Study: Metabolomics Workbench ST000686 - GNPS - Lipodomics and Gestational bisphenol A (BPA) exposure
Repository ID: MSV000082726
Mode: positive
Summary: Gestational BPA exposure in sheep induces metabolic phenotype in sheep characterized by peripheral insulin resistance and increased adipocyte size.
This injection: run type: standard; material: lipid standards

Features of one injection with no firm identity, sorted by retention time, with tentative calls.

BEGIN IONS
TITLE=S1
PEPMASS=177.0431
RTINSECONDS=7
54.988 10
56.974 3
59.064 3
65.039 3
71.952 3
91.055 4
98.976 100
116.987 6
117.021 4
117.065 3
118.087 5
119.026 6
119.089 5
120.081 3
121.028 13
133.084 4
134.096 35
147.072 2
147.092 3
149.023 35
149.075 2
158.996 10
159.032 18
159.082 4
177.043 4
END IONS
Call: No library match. No confident formula. Neutral losses: H2O to 159.032.

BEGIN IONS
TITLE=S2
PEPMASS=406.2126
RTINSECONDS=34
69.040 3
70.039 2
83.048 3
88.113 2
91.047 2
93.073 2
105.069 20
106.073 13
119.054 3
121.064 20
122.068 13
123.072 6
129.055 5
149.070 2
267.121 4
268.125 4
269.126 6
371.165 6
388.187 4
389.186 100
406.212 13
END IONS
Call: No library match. Formula candidates: C19H33N3NaO3S+ 0.08. Neutral losses: NH3 to 389.186. Fragments with one fitting formula: 105.069 C8H9+.

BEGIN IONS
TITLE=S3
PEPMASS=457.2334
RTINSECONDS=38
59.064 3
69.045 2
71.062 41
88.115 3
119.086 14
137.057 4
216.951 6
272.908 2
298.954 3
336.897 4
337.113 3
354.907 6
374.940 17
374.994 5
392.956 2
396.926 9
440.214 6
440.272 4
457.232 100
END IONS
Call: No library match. No confident formula. Fragments with one fitting formula: 119.086 C9H11+, 69.045 C3H5N2+.

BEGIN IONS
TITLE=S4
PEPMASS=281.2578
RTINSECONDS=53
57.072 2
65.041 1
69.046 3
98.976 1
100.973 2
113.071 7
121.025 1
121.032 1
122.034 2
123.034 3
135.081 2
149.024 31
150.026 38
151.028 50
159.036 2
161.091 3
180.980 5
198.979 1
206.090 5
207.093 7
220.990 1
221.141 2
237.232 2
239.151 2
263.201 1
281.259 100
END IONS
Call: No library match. No confident formula. Fragments with one fitting formula: 113.071 C5H9N2O+.

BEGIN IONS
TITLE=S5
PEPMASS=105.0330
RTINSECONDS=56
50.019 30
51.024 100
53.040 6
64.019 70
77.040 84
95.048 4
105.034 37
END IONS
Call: The ion is C7H5O+. May be an in-source fragment. Some main peaks are unassigned, so the spectrum may be mixed.

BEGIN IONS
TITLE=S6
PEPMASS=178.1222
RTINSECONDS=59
58.067 3
58.074 2
65.041 4
91.054 33 C7H7+ loss of C4H9NO
98.977 5
99.981 1
119.050 27 C8H7O+ loss of C3H9N
135.100 2
150.025 1
178.123 100 C11H16NO+ precursor
END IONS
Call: Ion formula probably C11H16NO+. May be an in-source fragment.

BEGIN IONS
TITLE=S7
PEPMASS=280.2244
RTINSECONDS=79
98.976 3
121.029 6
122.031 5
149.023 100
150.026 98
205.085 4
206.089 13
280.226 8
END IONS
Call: Ion formula probably C15H31NNaO2+. Another ion of the same compound would help confirm this. Some main peaks are unassigned, so the spectrum may be mixed.

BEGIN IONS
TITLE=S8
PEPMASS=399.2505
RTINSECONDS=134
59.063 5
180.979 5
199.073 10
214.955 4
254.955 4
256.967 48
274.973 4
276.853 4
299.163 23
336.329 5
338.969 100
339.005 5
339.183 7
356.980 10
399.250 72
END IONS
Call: Ion formula probably C18H40O7P+.

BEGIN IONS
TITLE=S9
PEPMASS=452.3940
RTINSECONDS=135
89.061 12
133.087 25
177.110 11
195.130 3
239.149 100 C10H23O6+
417.303 3
435.368 49 C24H51O6+ loss of NH3
452.396 69 C24H54NO6+ precursor
END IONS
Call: Ion formula probably C24H54NO6+. This scan alone may not settle the call.
Chance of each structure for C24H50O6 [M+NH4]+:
0.27 CCCCCCCCCCCCCCOCCOCCOCCOCCOCCO
0.73 not listed

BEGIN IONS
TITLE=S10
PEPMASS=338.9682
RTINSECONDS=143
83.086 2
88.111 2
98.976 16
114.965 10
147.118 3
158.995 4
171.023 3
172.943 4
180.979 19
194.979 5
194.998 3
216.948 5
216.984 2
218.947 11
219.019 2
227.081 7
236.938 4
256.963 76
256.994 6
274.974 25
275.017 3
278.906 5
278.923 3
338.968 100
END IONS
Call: Reads as inorganic or metal-containing ion.

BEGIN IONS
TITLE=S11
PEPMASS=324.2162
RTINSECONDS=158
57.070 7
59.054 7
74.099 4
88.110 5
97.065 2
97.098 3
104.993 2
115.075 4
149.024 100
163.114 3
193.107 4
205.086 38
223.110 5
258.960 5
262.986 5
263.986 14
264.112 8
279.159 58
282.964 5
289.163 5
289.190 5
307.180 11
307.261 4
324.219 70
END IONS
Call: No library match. Formula candidates: C18H30NO4+ 0.08. Neutral losses: C2H7N to 279.159. Fragments with one fitting formula: 57.070 C4H9+.

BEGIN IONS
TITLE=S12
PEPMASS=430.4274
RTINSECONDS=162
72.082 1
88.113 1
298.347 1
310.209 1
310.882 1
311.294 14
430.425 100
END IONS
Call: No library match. Formula candidates: C26H56NO3+ 0.10. Fragments with one fitting formula: 88.113 C5H14N+.

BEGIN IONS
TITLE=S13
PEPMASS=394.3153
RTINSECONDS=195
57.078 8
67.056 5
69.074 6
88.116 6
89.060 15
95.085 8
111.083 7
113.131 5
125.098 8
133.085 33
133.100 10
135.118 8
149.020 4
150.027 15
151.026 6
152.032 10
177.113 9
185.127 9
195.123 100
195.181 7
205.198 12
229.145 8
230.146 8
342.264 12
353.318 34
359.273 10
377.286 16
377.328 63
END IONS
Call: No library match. No confident formula. Fragments with one fitting formula: 135.118 C10H15+, 95.085 C7H11+, 89.060 C4H9O2+. Often a marker: 89.060 (polyethylene glycol unit); isomers are possible.

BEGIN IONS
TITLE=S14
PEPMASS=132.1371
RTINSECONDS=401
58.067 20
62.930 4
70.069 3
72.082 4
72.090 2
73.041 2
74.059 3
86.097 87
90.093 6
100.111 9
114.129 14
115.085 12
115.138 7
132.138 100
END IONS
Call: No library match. No confident formula. Neutral losses: CH4O to 100.111. Fragments with one fitting formula: 86.097 C5H12N+. Often a marker: 86.097 (leucine or isoleucine immonium); isomers are possible.

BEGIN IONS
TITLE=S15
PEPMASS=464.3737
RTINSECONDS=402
74.097 96 C4H12N+
171.136 25
343.017 28
429.255 9
431.090 11
435.323 3
447.127 10
447.362 12
464.372 100 C28H50NO4+ precursor
END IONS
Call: Ion formula probably C28H50NO4+. This scan alone may not settle the call.

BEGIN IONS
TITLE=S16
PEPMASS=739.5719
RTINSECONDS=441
253.251 2
445.201 5
543.180 13
556.506 22 C35H67NNaO2+ loss of C5H14NO4P
568.208 6
579.536 100
580.540 24
581.206 3
582.883 3
586.224 39
587.227 6
599.209 9
600.203 2
629.266 6
680.501 29 C37H72NNaO6P+ loss of C3H9N
715.456 4
716.471 5
718.008 3
718.507 3
739.573 97 C40H81N2NaO6P+ precursor
END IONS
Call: Tentatively the lipid PE-Cer 38:1;O2 (C40H81N2O6P, [M+Na]+). Another ion of the same compound would help confirm this.

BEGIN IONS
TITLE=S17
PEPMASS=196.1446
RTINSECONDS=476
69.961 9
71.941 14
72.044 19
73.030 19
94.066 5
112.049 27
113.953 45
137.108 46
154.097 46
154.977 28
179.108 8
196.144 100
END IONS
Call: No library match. No confident formula. Neutral losses: C3H6 to 154.097. Fragments with one fitting formula: 137.108 C8H13N2+, 72.044 C3H6NO+.

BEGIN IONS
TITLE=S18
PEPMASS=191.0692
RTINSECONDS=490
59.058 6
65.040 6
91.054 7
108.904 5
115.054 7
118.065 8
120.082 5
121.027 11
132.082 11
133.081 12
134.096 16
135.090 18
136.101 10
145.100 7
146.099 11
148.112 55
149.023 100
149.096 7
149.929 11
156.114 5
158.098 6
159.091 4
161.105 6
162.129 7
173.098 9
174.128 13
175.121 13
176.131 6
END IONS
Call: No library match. No confident formula. Neutral losses: C3H6 to 149.023. Fragments with one fitting formula: 118.065 C8H8N+, 115.054 C9H7+, 91.054 C7H7+.

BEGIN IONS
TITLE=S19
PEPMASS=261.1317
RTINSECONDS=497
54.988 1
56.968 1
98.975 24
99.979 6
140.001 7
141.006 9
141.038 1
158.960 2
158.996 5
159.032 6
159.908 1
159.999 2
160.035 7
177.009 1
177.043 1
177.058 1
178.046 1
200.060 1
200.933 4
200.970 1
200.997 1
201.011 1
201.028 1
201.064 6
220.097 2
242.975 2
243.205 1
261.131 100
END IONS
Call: Reads as calcium adduct ion (CaC10H25N2OS+).
